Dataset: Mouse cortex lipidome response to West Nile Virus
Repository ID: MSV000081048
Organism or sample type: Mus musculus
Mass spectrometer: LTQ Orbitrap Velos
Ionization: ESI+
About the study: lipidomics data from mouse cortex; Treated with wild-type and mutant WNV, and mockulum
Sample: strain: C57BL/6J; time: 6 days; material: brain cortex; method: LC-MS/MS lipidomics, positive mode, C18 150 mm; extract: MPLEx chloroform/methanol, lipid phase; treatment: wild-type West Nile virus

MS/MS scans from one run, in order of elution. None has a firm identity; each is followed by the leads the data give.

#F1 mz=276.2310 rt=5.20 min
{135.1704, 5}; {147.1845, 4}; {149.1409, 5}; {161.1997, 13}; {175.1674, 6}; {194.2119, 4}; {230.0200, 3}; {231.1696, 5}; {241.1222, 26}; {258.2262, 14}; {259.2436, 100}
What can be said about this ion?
Ion formula C18H30NO+; adduct and structure open. A better scan would help confirm this. Much of the strong signal is not assigned to this ion.

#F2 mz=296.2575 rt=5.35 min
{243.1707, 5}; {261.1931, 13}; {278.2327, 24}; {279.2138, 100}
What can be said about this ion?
Ion formula C18H34NO2+; adduct and structure open. A better scan would help confirm this. Much of the strong signal is not assigned to this ion.

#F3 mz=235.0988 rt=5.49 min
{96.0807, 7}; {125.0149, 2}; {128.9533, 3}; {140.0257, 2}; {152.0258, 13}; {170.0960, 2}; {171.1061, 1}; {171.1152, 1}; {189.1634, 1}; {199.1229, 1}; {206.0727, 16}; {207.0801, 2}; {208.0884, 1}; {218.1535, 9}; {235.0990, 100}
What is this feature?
By mass alone: 170.0960 C12H12N+, 96.0807 C6H10N+.

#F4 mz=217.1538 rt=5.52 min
{125.1323, 4}; {135.1165, 4}; {155.0699, 4}; {200.1275, 100} [C10H18NO3+ (loss of NH3)]; {217.1544, 39} [C10H21N2O3+ (precursor)]
Best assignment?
Best ion formula, uncertain: C10H21N2O3+. A better scan would help confirm this.

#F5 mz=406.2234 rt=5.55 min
{140.0257, 1}; {157.1334, 1} [C8H17N2O+]; {158.1171, 1} [C8H16NO2+]; {201.1595, 1}; {206.0727, 4} [C12H13ClN+]; {208.0712, 2}; {208.0880, 5} [C12H15ClN+]; {220.0712, 1}; {233.0832, 2} [C13H14ClN2+]; {235.0805, 7}; {249.0962, 11}; {250.0797, 1}; {267.2063, 19} [C15H27N2O2+]; {305.1413, 5} [C17H22ClN2O+]; {306.1257, 2} [C17H21ClNO2+]; {323.1525, 19} [C17H24ClN2O2+ (loss of C5H9N)]; {371.1928, 3}; {372.1720, 5}; {388.1851, 11}; {388.2214, 16}; {389.1987, 31} [C22H30ClN2O2+ (loss of NH3)]; {406.2256, 100} [C22H33ClN3O2+ (precursor)]
What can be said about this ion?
Ion C22H33ClN3O2+, likely [M+H]+ of C22H32ClN3O2; structure open.

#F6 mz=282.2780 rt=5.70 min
{95.0854, 11} [C7H11+]; {97.0647, 4} [C6H9O+]; {97.1011, 15} [C7H13+]; {100.0756, 7} [C5H10NO+]; {107.0854, 4} [C8H11+]; {109.1010, 9} [C8H13+]; {111.0803, 6} [C7H11O+]; {111.1167, 11} [C8H15+]; {114.0912, 12} [C6H12NO+]; {121.1010, 9} [C9H13+]; {123.1166, 6} [C9H15+]; {125.0958, 5} [C8H13O+]; {128.1068, 10} [C7H14NO+]; {135.1166, 13} [C10H15+]; {137.1322, 4} [C10H17+]; {139.1114, 5} [C9H15O+]; {142.1223, 7} [C8H16NO+]; {149.1322, 12} [C11H17+]; {153.1271, 4} [C10H17O+]; {156.1380, 5} [C9H18NO+]; {163.1478, 8}; {170.1537, 4} [C10H20NO+]; {177.1634, 6}; {184.1691, 4} [C11H22NO+ (loss of C7H14)]; {191.1790, 4}; {247.2415, 37} [C18H31+ (loss of H2O + NH3)]; {265.2520, 32} [C18H33O+ (loss of NH3)]; {282.2786, 100} [C18H36NO+ (precursor)]
What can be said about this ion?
Tentatively the lipid FA 18:1 amide (C18H35NO, [M+H]+).

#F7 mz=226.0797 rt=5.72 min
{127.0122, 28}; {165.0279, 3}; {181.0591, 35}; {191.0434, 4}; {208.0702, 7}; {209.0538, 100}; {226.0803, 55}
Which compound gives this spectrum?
Best ion formula, uncertain: C12H15ClNO+. The selected precursor is its M+2 isotope peak.

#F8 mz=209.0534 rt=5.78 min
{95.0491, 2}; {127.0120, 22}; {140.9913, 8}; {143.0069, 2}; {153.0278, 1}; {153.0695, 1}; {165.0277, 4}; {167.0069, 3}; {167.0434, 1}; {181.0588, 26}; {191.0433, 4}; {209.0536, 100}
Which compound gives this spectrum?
Best ion formula, uncertain: C12H12ClO+. The selected precursor is its M+2 isotope peak.

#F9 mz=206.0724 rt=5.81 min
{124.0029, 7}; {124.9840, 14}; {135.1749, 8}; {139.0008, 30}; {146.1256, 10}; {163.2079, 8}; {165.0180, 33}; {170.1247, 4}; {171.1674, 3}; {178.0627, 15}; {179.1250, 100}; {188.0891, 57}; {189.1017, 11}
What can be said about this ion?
Best ion formula, uncertain: C12H13ClN+. A better scan would help confirm this. Much of the strong signal is not assigned to this ion.

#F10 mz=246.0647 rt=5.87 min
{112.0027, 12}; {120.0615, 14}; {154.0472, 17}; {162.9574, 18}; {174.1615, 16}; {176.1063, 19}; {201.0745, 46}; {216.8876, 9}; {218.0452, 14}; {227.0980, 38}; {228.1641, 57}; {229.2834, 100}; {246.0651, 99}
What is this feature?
Ion formula C12H14ClNNaO+; adduct and structure open. Another ion of the same compound would help confirm this.

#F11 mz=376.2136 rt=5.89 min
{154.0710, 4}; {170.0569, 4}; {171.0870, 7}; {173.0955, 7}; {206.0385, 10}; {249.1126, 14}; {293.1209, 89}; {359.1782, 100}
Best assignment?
Best ion formula, uncertain: C21H31ClN3O+. A better scan would help confirm this.

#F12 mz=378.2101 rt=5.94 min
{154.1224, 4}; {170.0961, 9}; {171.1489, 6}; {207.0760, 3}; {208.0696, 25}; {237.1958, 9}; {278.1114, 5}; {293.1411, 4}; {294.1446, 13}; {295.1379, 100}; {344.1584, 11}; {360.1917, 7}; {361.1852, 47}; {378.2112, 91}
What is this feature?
Candidate ion formulas, none certain: C16H29N5NaO4+ (83% of fragment height). Precursor loses NH3 to 361.1852. By mass alone: 171.1489 C9H19N2O+, 170.0961 C12H12N+.

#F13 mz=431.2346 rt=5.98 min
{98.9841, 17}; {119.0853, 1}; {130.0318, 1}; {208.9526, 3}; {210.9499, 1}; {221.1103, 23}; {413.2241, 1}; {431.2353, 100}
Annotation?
By mass alone: 119.0853 C9H11+.

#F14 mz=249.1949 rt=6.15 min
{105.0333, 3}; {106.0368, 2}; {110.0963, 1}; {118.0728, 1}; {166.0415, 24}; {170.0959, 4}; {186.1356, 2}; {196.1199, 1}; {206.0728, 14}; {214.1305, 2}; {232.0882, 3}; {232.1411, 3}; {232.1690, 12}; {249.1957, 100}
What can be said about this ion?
Precursor loses NH3 to 232.1690. By mass alone: 110.0963 C7H12N+.

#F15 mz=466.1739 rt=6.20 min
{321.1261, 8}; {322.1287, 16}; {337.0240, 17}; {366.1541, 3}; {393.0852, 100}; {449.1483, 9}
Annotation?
Unassigned.
